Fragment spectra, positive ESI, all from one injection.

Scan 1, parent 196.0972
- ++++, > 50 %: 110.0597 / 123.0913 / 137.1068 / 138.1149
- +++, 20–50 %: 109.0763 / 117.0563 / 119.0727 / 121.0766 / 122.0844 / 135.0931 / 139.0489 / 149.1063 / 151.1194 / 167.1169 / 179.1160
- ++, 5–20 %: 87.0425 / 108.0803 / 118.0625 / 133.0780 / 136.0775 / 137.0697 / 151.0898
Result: Best ion formula, uncertain: C10H14NO3+. Some main peaks are unassigned, so the spectrum may be mixed. It comes off at 58 s.

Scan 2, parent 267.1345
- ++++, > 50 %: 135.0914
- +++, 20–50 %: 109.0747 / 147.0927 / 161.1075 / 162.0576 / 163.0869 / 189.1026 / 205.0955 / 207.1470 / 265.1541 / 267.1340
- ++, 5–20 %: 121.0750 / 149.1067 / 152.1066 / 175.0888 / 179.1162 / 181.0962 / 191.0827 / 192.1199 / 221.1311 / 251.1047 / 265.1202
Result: Best ion formula, uncertain: C13H19N2O4+. Estimated probability 0.57. It comes off at 63 s.
Annotated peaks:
  267.1340 C13H19N2O4+ precursor
  205.0955 C11H13N2O2+ (C2H6O2 lost)
  191.0827 C10H11N2O2+ (C3H8O2 lost)
  189.1026 C11H13N2O+ (C2H6O3 lost)
  181.0962 C9H13N2O2+ (C4H6O2 lost)
  163.0869 C9H11N2O+
  161.1075 C10H13N2+
  152.1066 C9H14NO+
  149.1067 C9H13N2+
  121.0750 C7H9N2+
  109.0747 C6H9N2+

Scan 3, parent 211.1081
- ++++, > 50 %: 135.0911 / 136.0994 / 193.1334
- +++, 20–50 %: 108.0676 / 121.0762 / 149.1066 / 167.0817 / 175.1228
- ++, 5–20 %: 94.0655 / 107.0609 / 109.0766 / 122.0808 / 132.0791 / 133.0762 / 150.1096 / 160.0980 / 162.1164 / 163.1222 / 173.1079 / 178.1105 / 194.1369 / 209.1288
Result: Ion C10H15N2O3+, likely [M+H]+ of C10H14N2O3; structure open. Estimated probability 0.82. It comes off at 65 s.
Annotated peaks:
  167.0817 C8H11N2O2+ (C2H4O lost)
  149.1066 C9H13N2+ (CH2O3 lost)
  136.0994 C8H12N2+•
  133.0762 C8H9N2+ (C2H6O3 lost)
  121.0762 C7H9N2+ (C3H6O3 lost)
  109.0766 C6H9N2+
  108.0676 C6H8N2+•
  107.0609 C6H7N2+
  94.0655 C6H8N+

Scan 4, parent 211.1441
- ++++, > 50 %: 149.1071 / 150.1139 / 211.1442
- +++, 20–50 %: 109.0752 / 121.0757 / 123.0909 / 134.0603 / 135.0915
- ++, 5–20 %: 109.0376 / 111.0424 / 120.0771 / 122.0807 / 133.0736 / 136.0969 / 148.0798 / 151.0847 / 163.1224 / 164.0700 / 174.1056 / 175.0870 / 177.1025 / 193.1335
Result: Ion C11H19N2O2+, likely [M+H]+ of C11H18N2O2; structure open. Estimated probability 0.79. It comes off at 69 s.
Annotated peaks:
  211.1442 C11H19N2O2+ precursor
  193.1335 C11H17N2O+ (H2O lost)
  177.1025 C10H13N2O+ (CH6O lost)
  163.1224 C10H15N2+ (CH4O2 lost)
  150.1139 C9H14N2+•
  149.1071 C9H13N2+ (C2H6O2 lost)
  134.0603 C8H8NO+ (C3H11NO lost)
  123.0909 C7H11N2+ (C4H8O2 lost)
  121.0757 C7H9N2+ (C4H10O2 lost)
  109.0752 C6H9N2+

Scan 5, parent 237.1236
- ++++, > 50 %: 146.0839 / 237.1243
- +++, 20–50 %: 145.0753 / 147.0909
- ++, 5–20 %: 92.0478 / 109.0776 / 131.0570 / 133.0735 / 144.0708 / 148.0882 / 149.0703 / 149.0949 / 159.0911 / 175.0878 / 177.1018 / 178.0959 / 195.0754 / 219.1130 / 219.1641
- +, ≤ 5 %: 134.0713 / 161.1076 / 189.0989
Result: Ion C12H17N2O3+, likely [M+H]+ of C12H16N2O3; structure open. Estimated probability 0.78. It comes off at 69 s.
Annotated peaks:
  237.1243 C12H17N2O3+ precursor
  219.1130 C12H15N2O2+ (H2O lost)
  195.0754 C9H11N2O3+ (C3H6 lost)
  177.1018 C10H13N2O+ (C2H4O2 lost)
  175.0878 C10H11N2O+ (C2H6O2 lost)
  161.1076 C10H13N2+ (C2H4O3 lost)
  159.0911 C10H11N2+ (C2H6O3 lost)
  149.0949 C10H13O+ (C2H4N2O2 lost)
  149.0703 C8H9N2O+ (C4H8O2 lost)
  146.0839 C9H10N2+•
  145.0753 C9H9N2+ (C3H8O3 lost)

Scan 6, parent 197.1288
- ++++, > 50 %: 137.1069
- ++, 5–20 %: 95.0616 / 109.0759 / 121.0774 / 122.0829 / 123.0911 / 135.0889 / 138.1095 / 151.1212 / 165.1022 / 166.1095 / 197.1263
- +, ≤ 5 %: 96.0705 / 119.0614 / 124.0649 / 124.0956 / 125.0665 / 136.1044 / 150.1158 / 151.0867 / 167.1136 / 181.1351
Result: Ion C10H17N2O2+, likely [M+H]+ of C10H16N2O2; structure open. Estimated probability 0.82. It comes off at 72 s.
Annotated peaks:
  197.1263 C10H17N2O2+ precursor
  166.1095 C9H14N2O+•
  165.1022 C9H13N2O+ (CH4O lost)
  151.0867 C8H11N2O+ (C2H6O lost)
  137.1069 C8H13N2+ (C2H4O2 lost)
  123.0911 C7H11N2+ (C3H6O2 lost)
  109.0759 C6H9N2+ (C4H8O2 lost)

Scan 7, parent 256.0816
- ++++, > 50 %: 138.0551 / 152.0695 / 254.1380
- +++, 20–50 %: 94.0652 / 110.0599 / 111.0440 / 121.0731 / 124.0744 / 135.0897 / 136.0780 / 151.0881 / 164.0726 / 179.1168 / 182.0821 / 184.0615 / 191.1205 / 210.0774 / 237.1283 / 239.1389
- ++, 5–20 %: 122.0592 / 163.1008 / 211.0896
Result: Best ion formula, uncertain: C11H14NO6+. It comes off at 73 s.

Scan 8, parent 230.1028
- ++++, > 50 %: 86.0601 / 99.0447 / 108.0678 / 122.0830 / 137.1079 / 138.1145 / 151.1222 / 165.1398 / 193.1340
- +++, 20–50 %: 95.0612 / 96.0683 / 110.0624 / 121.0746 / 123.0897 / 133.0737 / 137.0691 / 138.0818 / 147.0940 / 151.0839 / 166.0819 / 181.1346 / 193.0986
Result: Best ion formula, uncertain: C10H16NO5+. Another ion of the same compound would help confirm this. Some main peaks are unassigned, so the spectrum may be mixed. It comes off at 75 s.

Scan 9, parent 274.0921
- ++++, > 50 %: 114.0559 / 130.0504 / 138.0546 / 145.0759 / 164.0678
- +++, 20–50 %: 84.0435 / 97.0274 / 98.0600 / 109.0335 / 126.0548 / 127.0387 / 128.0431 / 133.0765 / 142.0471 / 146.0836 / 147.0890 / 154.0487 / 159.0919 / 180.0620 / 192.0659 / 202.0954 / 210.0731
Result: Best ion formula, uncertain: C11H16NO7+. Another ion of the same compound would help confirm this. Estimated probability 0.81. It comes off at 76 s.
Annotated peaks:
  192.0659 C10H10NO3+ (CH6O4 lost)
  154.0487 C7H8NO3+
  138.0546 C7H8NO2+
  130.0504 C5H8NO3+
  127.0387 C6H7O3+
  126.0548 C6H8NO2+
  114.0559 C5H8NO2+
  98.0600 C5H8NO+
  97.0274 C5H5O2+
  84.0435 C4H6NO+

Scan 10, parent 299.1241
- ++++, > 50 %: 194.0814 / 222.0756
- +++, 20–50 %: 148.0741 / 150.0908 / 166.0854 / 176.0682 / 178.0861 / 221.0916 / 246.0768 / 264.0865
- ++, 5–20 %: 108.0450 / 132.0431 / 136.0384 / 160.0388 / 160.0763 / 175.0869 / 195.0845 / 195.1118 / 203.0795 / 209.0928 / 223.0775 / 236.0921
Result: Best ion formula, uncertain: C13H19N2O6+. Estimated probability 0.81. It comes off at 77 s.
Annotated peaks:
  264.0865 C13H14NO5+ (H2O + NH3 lost)
  246.0768 C13H12NO4+ (2 H2O + NH3 lost)
  236.0921 C12H14NO4+ (CH5NO2 lost)
  222.0756 C11H12NO4+ (C2H7NO2 lost)
  221.0916 C11H13N2O3+ (C2H6O3 lost)
  209.0928 C10H13N2O3+ (C3H6O3 lost)
  195.1118 C10H15N2O2+
  194.0814 C10H12NO3+
  178.0861 C10H12NO2+
  175.0869 C10H11N2O+
  166.0854 C9H12NO2+
  160.0763 C10H10NO+
  160.0388 C9H6NO2+
  150.0908 C9H12NO+
  136.0384 C7H6NO2+
  132.0431 C8H6NO+
  108.0450 C6H6NO+

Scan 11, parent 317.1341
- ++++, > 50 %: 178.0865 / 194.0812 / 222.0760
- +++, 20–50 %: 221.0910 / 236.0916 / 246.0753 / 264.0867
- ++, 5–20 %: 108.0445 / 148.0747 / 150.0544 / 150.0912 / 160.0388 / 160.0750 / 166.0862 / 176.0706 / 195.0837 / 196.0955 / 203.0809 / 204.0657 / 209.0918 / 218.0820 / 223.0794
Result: Best ion formula, uncertain: C13H21N2O7+. Estimated probability 0.61. It comes off at 77 s.
Annotated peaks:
  264.0867 C13H14NO5+ (2 H2O + NH3 lost)
  246.0753 C13H12NO4+ (H9NO3 lost)
  236.0916 C12H14NO4+ (CH7NO3 lost)
  222.0760 C11H12NO4+ (C2H9NO3 lost)
  221.0910 C11H13N2O3+ (C2H8O4 lost)
  218.0820 C12H12NO3+ (CH9NO4 lost)
  209.0918 C10H13N2O3+
  204.0657 C11H10NO3+
  203.0809 C11H11N2O2+
  196.0955 C10H14NO3+
  194.0812 C10H12NO3+
  178.0865 C10H12NO2+
  176.0706 C10H10NO2+
  166.0862 C9H12NO2+
  160.0750 C10H10NO+
  160.0388 C9H6NO2+
  150.0912 C9H12NO+
  150.0544 C8H8NO2+
  148.0747 C9H10NO+
  108.0445 C6H6NO+

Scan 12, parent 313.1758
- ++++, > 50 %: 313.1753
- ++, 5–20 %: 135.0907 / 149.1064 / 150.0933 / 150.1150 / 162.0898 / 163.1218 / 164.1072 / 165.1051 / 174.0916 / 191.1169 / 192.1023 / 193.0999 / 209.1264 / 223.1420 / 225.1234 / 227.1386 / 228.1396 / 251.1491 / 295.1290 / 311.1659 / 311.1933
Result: Formula candidates: C15H25N2O5+ 0.17. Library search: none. It comes off at 80 s.

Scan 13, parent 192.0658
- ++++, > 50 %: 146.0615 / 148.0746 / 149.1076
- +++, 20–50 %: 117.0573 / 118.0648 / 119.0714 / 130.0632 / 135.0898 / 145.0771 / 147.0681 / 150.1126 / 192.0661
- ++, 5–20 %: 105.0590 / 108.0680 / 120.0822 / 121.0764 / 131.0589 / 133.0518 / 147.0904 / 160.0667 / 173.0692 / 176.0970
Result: Ion C10H10NO3+, likely [M+H]+ of C10H9NO3; structure open. Some main peaks are unassigned, so the spectrum may be mixed. It comes off at 81 s.

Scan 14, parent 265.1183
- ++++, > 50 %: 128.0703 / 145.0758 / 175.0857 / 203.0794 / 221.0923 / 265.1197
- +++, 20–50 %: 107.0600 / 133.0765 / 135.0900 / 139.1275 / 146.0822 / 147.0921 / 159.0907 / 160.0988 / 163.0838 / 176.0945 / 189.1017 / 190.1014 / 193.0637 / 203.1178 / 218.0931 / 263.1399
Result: Best ion formula, uncertain: C13H17N2O4+. Estimated probability 0.57. It comes off at 82 s.
Ranked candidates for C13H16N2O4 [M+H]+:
  Cc1c(C(=O)O)c2c(N)c(OCCO)ccc2n1C 13%
  Cn1c(C2OC(CO)C(O)C2O)nc2ccccc21 3%
  none of these 84%
Annotated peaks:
  265.1197 C13H17N2O4+ precursor
  221.0923 C11H13N2O3+ (C2H4O lost)
  203.1178 C12H15N2O+ (CH2O3 lost)
  189.1017 C11H13N2O+ (C2H4O3 lost)
  176.0945 C10H12N2O+•
  175.0857 C10H11N2O+ (C3H6O3 lost)
  160.0988 C10H12N2+•
  159.0907 C10H11N2+
  145.0758 C9H9N2+
  133.0765 C8H9N2+
  128.0703 C6H10NO2+
  107.0600 C6H7N2+

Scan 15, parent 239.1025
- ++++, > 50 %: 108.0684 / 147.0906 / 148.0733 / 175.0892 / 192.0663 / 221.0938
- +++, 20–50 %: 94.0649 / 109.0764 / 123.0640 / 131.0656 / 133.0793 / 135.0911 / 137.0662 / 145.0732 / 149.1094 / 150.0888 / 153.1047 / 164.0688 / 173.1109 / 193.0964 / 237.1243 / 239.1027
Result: Ion C11H15N2O4+, likely [M+H]+ of C11H14N2O4; structure open. It comes off at 84 s.

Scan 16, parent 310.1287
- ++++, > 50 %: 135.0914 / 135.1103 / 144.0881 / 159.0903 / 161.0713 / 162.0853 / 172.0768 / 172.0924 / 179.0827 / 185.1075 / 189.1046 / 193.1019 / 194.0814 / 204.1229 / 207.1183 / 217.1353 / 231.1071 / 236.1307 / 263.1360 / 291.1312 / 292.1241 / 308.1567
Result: Best ion formula, uncertain: C15H20NO6+. This scan alone may not settle the call. Some main peaks are unassigned, so the spectrum may be mixed. It comes off at 85 s.

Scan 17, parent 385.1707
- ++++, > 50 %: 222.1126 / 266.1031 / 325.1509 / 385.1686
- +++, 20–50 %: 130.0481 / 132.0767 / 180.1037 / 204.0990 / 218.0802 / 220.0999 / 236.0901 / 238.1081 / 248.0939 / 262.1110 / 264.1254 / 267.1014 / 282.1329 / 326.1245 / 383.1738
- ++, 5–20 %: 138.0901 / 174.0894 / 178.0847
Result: Mass differences fit C2H4O2 to 325.1509. No formula scored well. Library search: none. It comes off at 85 s.

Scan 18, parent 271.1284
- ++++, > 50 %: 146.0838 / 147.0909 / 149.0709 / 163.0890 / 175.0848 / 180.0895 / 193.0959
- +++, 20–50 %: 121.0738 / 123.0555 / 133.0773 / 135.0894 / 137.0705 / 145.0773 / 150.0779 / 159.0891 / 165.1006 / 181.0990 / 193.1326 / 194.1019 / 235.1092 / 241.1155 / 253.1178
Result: Best ion formula, uncertain: C12H19N2O5+. Estimated probability 0.57. It comes off at 87 s.
Ranked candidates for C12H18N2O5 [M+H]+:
  6-(phenylhydrazinylidene)hexane-1,2,3,4,5-pentol, OCC(O)C(O)C(O)C(O)C=NNc1ccccc1 29%
  none of these 71%
Annotated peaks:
  253.1178 C12H17N2O4+ (H2O lost)
  235.1092 C12H15N2O3+ (2 H2O lost)
  193.1326 C11H17N2O+ (CH2O4 lost)
  193.0959 C10H13N2O2+ (C2H6O3 lost)
  180.0895 C9H12N2O2+•
  150.0779 C8H10N2O+•
  149.0709 C8H9N2O+
  146.0838 C9H10N2+•
  137.0705 C7H9N2O+
  123.0555 C6H7N2O+

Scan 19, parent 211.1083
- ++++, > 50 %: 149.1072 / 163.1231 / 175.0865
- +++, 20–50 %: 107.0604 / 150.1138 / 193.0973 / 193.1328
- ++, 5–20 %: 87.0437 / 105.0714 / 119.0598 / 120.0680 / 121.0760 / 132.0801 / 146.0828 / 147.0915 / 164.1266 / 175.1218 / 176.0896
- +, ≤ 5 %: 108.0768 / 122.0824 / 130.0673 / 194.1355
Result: Ion C10H15N2O3+, likely [M+H]+ of C10H14N2O3; structure open. Estimated probability 0.83. It comes off at 88 s.
Annotated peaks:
  193.0973 C10H13N2O2+ (H2O lost)
  175.0865 C10H11N2O+ (2 H2O lost)
  150.1138 C9H14N2+•
  149.1072 C9H13N2+ (CH2O3 lost)
  132.0801 C9H10N+ (CH5NO3 lost)
  121.0760 C7H9N2+ (C3H6O3 lost)
  119.0598 C7H7N2+ (C3H8O3 lost)
  107.0604 C6H7N2+
  87.0437 C4H7O2+

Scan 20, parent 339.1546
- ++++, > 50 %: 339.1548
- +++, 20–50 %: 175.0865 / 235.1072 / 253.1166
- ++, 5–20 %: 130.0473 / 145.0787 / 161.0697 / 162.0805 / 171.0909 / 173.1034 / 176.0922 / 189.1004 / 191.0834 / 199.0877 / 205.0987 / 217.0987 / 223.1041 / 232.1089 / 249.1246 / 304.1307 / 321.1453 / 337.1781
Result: Ion C16H23N2O6+, likely [M+H]+ of C16H22N2O6; structure open. Estimated probability 0.86. It comes off at 90 s.
Annotated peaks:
  339.1548 C16H23N2O6+ precursor
  321.1453 C16H21N2O5+ (H2O lost)
  253.1166 C12H17N2O4+ (C4H6O2 lost)
  249.1246 C13H17N2O3+ (C3H6O3 lost)
  235.1072 C12H15N2O3+
  232.1089 C14H16O3+•
  175.0865 C10H11N2O+
  171.0909 C11H11N2+
  161.0697 C9H9N2O+

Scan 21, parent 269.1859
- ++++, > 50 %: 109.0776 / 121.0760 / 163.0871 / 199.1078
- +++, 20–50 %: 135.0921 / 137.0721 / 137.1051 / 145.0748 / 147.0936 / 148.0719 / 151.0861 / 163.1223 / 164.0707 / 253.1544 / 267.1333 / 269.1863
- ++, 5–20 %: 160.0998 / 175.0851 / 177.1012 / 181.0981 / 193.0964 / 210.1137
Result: Mass differences fit C3H9N to 210.1137. No formula scored well. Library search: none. It comes off at 92 s.

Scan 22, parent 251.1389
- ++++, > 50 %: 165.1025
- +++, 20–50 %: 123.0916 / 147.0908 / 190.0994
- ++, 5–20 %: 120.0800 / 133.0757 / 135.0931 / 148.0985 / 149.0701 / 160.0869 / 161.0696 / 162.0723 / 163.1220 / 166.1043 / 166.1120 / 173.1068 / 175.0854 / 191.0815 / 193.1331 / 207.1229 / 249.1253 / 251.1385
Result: Ion C13H19N2O3+, likely [M+H]+ of C13H18N2O3; structure open. Estimated probability 0.71. It comes off at 100 s.
Annotated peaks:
  251.1385 C13H19N2O3+ precursor
  193.1331 C11H17N2O+ (C2H2O2 lost)
  191.0815 C10H11N2O2+ (C3H8O lost)
  190.0994 C12H14O2+•
  175.0854 C10H11N2O+ (C3H8O2 lost)
  173.1068 C11H13N2+ (C2H6O3 lost)
  165.1025 C9H13N2O+ (C4H6O2 lost)
  163.1220 C10H15N2+ (C3H4O3 lost)
  161.0696 C9H9N2O+ (C4H10O2 lost)
  149.0701 C8H9N2O+
  148.0985 C9H12N2+•
  133.0757 C8H9N2+
  123.0916 C7H11N2+
  120.0800 C8H10N+

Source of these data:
Sample origin: Solanum tuberosum
Acquired on: maXis Impact
Method: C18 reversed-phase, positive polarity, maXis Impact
Flesh color: Red
Strain: Mountain Rose
Treatment: Chips
Material: potato tuber
Title: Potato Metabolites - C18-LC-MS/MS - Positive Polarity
